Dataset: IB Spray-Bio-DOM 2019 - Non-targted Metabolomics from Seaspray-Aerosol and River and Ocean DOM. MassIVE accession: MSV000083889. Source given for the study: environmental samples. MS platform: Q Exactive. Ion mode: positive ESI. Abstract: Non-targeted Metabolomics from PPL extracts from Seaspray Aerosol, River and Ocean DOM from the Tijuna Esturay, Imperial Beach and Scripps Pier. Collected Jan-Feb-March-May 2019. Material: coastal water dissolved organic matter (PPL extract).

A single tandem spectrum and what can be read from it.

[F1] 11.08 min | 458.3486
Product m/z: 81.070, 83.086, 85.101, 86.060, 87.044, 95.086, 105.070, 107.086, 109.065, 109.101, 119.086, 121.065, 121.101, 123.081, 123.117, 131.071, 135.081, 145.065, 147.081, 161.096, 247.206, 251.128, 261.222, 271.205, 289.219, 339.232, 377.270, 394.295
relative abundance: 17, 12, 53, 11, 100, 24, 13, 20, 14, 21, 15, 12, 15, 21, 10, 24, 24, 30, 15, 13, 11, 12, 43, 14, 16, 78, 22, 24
ann: C6H9+, C6H11+, C6H13+, -, C4H7O2+, C7H11+, C8H9+, C8H11+, C7H9O+, C8H13+, C9H11+, C8H9O+, -, -, C9H15+, C6H11O3+, C9H11O+, C10H9O+, C10H11O+, C11H13O+, C17H27O+, C14H19O4+, -, -, -, -, C23H37O4+, C23H40NO4+
Call: Best ion formula, uncertain: C25H48NO6+. A better scan would help confirm this.
